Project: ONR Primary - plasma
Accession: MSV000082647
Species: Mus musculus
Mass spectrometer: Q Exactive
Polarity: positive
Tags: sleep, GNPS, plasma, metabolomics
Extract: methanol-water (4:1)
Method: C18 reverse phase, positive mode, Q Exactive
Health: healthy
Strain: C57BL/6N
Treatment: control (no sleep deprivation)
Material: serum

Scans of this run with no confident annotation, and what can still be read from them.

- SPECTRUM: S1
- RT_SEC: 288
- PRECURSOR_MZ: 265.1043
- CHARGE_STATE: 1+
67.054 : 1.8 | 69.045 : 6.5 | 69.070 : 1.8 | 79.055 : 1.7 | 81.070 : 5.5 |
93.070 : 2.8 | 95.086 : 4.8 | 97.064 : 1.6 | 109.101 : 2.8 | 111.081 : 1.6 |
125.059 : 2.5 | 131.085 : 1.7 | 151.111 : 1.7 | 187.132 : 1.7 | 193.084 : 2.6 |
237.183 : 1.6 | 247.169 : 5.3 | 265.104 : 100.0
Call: Ion formula probably C12H18NaO5+. A better scan would help confirm this. Estimated probability 0.72.
Peak formulas, by exact mass: 265.104: precursor; 193.084: C9H14NaO3+ loss of C3H4O2; 151.111: C10H15O+ loss of C2H3NaO4; 131.085: C10H11+ loss of C2H7NaO5; 125.059: C7H9O2+ loss of C5H9NaO3; 111.081: C7H11O+ loss of C5H7NaO4; 109.101: C8H13+ loss of C4H5NaO5; 97.064: C6H9O+ loss of C6H9NaO4; 95.086: C7H11+ loss of C5H7NaO5; 93.070: C7H9+ loss of C5H9NaO5; 81.070: C6H9+ loss of C6H9NaO5; 79.055: C6H7+ loss of C6H11NaO5; 69.070: C5H9+ loss of C7H9NaO5; 67.054: C5H7+ loss of C7H11NaO5

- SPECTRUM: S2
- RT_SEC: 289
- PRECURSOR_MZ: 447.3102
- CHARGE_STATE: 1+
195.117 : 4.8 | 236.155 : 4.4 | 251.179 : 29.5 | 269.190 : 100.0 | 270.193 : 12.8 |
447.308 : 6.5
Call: Ion C27H43O5+, likely [M+H]+ of C27H42O5; structure open. Likely class: Steroids and steroid derivatives. Estimated probability 0.84.
Peak formulas, by exact mass: 447.308: precursor; 269.190: C19H25O+ loss of C8H18O4; 195.117: C15H15+

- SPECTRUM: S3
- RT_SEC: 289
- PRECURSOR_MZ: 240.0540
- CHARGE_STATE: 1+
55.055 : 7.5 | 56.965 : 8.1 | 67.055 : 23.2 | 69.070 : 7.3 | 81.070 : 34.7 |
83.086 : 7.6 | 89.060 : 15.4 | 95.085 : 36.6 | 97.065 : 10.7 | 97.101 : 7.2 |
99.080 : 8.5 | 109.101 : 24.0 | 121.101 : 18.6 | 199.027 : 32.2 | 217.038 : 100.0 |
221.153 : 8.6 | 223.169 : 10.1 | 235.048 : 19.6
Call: Fragments with one fitting formula: 97.065 C6H9O+, 95.085 C7H11+, 89.060 C4H9O2+, 83.086 C6H11+, 81.070 C6H9+, 69.070 C5H9+, 67.055 C5H7+, 55.055 C4H7+. Possible markers: 89.060 (polyethylene glycol unit). Formula: undetermined. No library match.

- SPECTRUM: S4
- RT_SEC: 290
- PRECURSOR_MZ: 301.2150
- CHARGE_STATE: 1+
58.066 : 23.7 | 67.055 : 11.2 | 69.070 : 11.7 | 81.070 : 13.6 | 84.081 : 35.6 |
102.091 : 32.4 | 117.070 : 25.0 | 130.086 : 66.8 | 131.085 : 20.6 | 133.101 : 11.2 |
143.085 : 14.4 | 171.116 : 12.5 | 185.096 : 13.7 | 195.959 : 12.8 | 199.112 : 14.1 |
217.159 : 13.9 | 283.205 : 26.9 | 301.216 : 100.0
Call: Mass differences fit H2O to 283.205. Fragments with one fitting formula: 171.116 C13H15+, 143.085 C11H11+, 133.101 C10H13+, 131.085 C10H11+, 117.070 C9H9+, 84.081 C5H10N+, 81.070 C6H9+, 69.070 C5H9+, 67.055 C5H7+, 58.066 C3H8N+. Possible markers: 84.081 (lysine or pipecolate immonium). Formula: undetermined. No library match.

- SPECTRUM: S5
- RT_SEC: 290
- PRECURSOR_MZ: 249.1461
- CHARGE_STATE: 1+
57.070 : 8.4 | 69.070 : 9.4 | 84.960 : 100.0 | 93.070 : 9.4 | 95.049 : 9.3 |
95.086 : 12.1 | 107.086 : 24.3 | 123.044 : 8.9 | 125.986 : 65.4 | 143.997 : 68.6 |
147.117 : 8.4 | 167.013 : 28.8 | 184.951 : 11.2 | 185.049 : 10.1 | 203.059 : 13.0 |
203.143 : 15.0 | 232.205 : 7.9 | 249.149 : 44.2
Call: The ion is C13H22NaO3+. Another ion of the same compound would help confirm this. Much of the strong signal is not assigned to this ion.

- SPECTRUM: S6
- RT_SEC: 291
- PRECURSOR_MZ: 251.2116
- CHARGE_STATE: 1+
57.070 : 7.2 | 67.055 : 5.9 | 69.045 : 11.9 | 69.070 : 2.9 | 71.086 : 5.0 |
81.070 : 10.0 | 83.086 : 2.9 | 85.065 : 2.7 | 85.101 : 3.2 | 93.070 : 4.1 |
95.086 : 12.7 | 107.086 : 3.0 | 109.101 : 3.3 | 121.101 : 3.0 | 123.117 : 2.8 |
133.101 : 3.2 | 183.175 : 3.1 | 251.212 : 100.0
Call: Candidate ion formulas, none certain: C15H27N2O+, score 0.75. The first would be C15H26N2O as [M+H]+. Assuming C15H27N2O+: peaks explained: 183.175 C12H23O+, 133.101 C10H13+, 123.117 C9H15+, 121.101 C9H13+, 109.101 C8H13+, 107.086 C8H11+, 95.086 C7H11+, 93.070 C7H9+, 85.101 C6H13+, 85.065 C5H9O+, 83.086 C6H11+, 81.070 C6H9+, 71.086 C5H11+, 69.070 C5H9+, 69.045 C3H5N2+, 67.055 C5H7+, 57.070 C4H9+. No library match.

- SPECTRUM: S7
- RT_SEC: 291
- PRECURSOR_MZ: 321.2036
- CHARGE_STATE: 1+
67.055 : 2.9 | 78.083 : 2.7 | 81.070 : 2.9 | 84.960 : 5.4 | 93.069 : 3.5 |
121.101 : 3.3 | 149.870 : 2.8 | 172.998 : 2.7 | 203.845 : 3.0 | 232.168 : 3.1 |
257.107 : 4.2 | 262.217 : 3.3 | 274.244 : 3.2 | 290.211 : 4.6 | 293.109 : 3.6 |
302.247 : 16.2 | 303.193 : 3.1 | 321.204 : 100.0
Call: Ion formula probably C17H30NaO4+. Another ion of the same compound would help confirm this.

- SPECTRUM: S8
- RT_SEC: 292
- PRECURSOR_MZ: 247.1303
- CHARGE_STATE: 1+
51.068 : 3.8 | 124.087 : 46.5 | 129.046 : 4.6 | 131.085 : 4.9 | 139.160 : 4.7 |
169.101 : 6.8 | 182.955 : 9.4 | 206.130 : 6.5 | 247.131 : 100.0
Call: The ion is C13H20NaO3+. Another ion of the same compound would help confirm this.

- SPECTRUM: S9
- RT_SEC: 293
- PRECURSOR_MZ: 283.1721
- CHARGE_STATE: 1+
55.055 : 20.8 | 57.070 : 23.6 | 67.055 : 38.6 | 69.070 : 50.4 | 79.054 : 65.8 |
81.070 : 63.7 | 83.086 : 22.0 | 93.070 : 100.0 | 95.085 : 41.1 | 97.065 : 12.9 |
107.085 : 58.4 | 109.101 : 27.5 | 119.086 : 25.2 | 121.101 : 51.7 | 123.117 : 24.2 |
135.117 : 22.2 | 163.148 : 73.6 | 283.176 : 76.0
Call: Candidate ion formulas, none certain: C16H27O2S+, score 0.86. Assuming C16H27O2S+: main product ions: 163.148 C12H19+, 135.117 C10H15+, 123.117 C9H15+, 121.101 C9H13+, 119.086 C9H11+, 109.101 C8H13+, 107.085 C8H11+, 97.065 C6H9O+, 95.085 C7H11+, 93.070 C7H9+, 83.086 C6H11+, 81.070 C6H9+, 79.054 C6H7+, 69.070 C5H9+, 67.055 C5H7+, 57.070 C4H9+, 55.055 C4H7+. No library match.

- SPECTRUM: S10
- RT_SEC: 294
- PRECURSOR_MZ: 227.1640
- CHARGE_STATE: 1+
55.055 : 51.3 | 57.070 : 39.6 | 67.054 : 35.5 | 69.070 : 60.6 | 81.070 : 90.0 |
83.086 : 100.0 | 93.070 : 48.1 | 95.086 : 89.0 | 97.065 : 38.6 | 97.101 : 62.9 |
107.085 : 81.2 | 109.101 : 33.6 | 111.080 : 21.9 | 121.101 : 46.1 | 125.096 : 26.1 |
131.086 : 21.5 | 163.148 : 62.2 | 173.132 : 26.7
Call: Tentatively Brassylic acid, O=C(O)CCCCCCCCCCCC(=O)O or a related isomer (C13H24O4, [M+H-H2O]+). Estimated probability 0.65.
Chance of each structure for C13H24O4 [M+H-H2O]+: Brassylic acid, O=C(O)CCCCCCCCCCCC(=O)O, p=0.65; not listed, p=0.35
Peak formulas, by exact mass: 173.132: C13H17+ loss of 3 H2O; 163.148: C12H19+ loss of CH2O2 + H2O; 131.086: C10H11+ loss of C3H12O3; 125.096: C8H13O+ loss of C5H10O2; 121.101: C9H13+ loss of C4H10O3; 111.080: C7H11O+ loss of C6H12O2; 109.101: C8H13+ loss of C5H10O3; 107.085: C8H11+ loss of C5H12O3; 97.101: C7H13+ loss of C6H10O3; 97.065: C6H9O+ loss of C7H14O2; 95.086: C7H11+ loss of C6H12O3; 93.070: C7H9+ loss of C6H14O3; 83.086: C6H11+ loss of C7H12O3; 81.070: C6H9+ loss of C7H14O3; 69.070: C5H9+ loss of C8H14O3; 67.054: C5H7+ loss of C8H16O3; 57.070: C4H9+ loss of C9H14O3; 55.055: C4H7+ loss of C9H16O3

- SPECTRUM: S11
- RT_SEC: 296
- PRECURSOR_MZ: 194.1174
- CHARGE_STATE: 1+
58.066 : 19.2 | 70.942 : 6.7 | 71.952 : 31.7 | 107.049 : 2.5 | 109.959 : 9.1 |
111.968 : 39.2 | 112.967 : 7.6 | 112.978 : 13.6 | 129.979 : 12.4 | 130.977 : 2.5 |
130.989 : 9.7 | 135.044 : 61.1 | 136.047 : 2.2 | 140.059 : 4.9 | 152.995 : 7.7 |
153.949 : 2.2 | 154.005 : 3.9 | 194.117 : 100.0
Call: Ion C11H16NO2+, likely [M]+ of C11H16NO2; structure open.

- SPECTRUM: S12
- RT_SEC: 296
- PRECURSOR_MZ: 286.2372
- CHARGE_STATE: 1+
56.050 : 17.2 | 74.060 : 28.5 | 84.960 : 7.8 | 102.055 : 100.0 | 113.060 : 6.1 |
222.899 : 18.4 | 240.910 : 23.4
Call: Ion C16H32NO3+, likely [M+H]+ of C16H31NO3; structure open. A better scan would help confirm this. Estimated probability 0.75.
Peak formulas, by exact mass: 113.060: C6H9O2+ loss of C10H23NO; 102.055: C4H8NO2+ loss of C12H24O; 74.060: C3H8NO+; 56.050: C3H6N+

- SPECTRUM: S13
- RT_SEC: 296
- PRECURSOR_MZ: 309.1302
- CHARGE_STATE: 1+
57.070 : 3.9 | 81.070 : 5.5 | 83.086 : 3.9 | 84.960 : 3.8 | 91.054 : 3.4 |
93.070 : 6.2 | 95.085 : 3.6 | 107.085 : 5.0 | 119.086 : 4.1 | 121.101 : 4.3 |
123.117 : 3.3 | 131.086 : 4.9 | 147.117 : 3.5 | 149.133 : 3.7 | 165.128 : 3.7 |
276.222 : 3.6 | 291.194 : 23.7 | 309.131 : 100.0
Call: Ion formula probably C14H22NaO6+. Another ion of the same compound would help confirm this. Estimated probability 0.64.
Peak formulas, by exact mass: 309.131: precursor; 165.128: C11H17O+ loss of C3H5NaO5; 149.133: C11H17+ loss of C3H5NaO6; 147.117: C11H15+ loss of C3H7NaO6; 131.086: C10H11+ loss of C4H11NaO6; 123.117: C9H15+ loss of C5H7NaO6; 121.101: C9H13+ loss of C5H9NaO6; 119.086: C9H11+ loss of C5H11NaO6; 107.085: C8H11+; 95.085: C7H11+; 93.070: C7H9+; 91.054: C7H7+; 83.086: C6H11+; 81.070: C6H9+; 57.070: C4H9+

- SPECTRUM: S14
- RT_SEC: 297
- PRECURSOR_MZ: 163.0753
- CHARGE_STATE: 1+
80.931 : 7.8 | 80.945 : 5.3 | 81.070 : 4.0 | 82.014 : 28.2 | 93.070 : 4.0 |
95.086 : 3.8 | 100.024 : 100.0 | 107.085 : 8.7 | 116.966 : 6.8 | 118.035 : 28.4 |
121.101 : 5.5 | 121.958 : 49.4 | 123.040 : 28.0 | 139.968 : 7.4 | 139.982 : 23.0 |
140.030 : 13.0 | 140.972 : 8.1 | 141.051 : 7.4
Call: Ion formula probably C10H11O2+. This spectrum alone may not be enough to confirm it. Much of the strong signal is not assigned to this ion.

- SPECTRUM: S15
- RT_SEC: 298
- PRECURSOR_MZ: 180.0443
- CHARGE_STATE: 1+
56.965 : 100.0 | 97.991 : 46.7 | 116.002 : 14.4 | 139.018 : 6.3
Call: Probably not a sample metabolite as such: calcium adduct ion, CaC6H10N3O+. Estimated probability 0.94.

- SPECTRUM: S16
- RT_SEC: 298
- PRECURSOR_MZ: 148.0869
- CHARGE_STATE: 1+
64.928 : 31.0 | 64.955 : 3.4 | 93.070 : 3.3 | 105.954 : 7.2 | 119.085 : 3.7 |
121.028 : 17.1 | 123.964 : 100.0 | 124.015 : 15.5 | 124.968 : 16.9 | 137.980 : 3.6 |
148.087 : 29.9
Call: Ion formula probably C8H10N3+. This spectrum alone may not be enough to confirm it. Much of the strong signal is not assigned to this ion.

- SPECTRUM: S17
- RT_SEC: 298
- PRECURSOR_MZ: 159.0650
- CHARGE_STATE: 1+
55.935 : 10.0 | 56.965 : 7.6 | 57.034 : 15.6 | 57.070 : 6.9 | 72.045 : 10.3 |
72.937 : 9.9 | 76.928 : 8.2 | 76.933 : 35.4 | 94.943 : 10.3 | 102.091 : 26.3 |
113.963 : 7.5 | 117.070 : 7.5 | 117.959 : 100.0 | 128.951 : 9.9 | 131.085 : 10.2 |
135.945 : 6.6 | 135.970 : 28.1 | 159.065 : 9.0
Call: Ion formula probably C7H11O4+. A better scan would help confirm this. Much of the strong signal is not assigned to this ion.

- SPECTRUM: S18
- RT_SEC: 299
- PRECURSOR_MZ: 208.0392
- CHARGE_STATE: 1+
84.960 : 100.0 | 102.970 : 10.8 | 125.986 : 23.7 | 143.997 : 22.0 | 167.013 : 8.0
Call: Probably not a sample metabolite as such: calcium adduct ion, CaC7H10N3O2+. Estimated probability 0.80.

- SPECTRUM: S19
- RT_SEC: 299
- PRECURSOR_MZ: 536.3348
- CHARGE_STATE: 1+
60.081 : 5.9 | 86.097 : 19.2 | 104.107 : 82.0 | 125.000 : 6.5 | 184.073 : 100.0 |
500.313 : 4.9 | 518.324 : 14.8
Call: A weak lead: LPC 18:2;O, C26H50NO8P, [M+H]+. Estimated probability 0.95.
Peak formulas, by exact mass: 518.324: C26H49NO7P+ loss of H2O; 500.313: C26H47NO6P+ loss of 2 H2O; 184.073: C5H15NO4P+; 125.000: C2H6O4P+; 104.107: C5H14NO+; 86.097: C5H12N+; 60.081: C3H10N+

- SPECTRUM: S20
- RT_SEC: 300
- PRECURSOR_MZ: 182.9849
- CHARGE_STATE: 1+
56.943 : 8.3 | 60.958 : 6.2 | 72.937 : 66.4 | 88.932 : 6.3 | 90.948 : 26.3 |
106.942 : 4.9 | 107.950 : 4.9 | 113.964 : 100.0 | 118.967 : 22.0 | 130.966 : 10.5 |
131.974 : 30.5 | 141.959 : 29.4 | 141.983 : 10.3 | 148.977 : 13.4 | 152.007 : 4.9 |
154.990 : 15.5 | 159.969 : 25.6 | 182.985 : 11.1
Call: Likely inorganic or metal-containing ion. Estimated probability 0.80.

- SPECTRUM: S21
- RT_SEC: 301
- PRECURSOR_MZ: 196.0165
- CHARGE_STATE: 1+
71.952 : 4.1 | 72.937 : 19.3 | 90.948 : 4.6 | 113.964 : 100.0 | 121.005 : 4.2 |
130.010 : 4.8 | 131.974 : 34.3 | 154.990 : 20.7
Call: Likely inorganic or metal-containing ion. Estimated probability 0.80.

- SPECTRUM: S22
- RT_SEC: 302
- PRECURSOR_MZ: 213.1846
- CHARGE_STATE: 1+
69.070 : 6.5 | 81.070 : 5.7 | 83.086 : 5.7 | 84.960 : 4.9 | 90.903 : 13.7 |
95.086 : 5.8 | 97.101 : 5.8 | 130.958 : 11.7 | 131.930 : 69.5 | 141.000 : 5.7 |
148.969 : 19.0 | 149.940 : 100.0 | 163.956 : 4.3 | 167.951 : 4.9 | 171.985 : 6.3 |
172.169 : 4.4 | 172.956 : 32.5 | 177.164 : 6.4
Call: Likely inorganic or metal-containing ion. Estimated probability 0.80.

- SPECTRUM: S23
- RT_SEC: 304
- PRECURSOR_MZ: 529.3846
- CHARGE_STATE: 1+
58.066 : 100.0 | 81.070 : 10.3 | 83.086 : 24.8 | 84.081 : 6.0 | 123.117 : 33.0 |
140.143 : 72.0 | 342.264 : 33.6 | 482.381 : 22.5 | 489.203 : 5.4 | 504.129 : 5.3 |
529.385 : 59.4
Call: Ion C28H53N2O7+, likely [M+H]+ of C28H52N2O7; structure open. Estimated probability 0.86.
Peak formulas, by exact mass: 529.385: precursor; 342.264: C19H36NO4+ loss of C9H17NO3; 140.143: C9H18N+; 123.117: C9H15+; 84.081: C5H10N+; 83.086: C6H11+; 81.070: C6H9+; 58.066: C3H8N+

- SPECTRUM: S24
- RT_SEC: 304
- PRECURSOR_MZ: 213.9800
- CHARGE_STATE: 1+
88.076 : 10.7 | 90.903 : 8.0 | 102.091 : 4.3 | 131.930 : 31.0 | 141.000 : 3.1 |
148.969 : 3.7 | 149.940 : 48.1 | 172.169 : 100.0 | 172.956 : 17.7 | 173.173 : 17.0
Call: Likely inorganic or metal-containing ion. A better scan would help confirm this. Estimated probability 0.78.

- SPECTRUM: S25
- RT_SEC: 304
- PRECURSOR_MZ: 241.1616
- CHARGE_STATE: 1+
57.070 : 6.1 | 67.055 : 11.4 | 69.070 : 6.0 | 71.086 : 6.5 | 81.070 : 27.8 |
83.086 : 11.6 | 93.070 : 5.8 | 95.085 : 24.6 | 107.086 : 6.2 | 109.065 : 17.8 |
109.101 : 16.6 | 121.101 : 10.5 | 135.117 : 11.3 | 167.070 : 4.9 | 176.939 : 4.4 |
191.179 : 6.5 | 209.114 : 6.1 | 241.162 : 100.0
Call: Ion C14H25OS+, likely [M+H]+ of C14H24OS; structure open. Estimated probability 0.82.
Peak formulas, by exact mass: 241.162: precursor; 191.179: C14H23+ loss of H2OS; 135.117: C10H15+ loss of C4H10OS; 121.101: C9H13+ loss of C5H12OS; 109.101: C8H13+ loss of C6H12OS; 109.065: C7H9O+ loss of C7H16S; 107.086: C8H11+ loss of C6H14OS; 95.085: C7H11+ loss of C7H14OS; 93.070: C7H9+ loss of C7H16OS; 83.086: C6H11+ loss of C8H14OS; 81.070: C6H9+ loss of C8H16OS; 71.086: C5H11+ loss of C9H14OS; 69.070: C5H9+ loss of C9H16OS; 67.055: C5H7+ loss of C9H18OS; 57.070: C4H9+ loss of C10H16OS
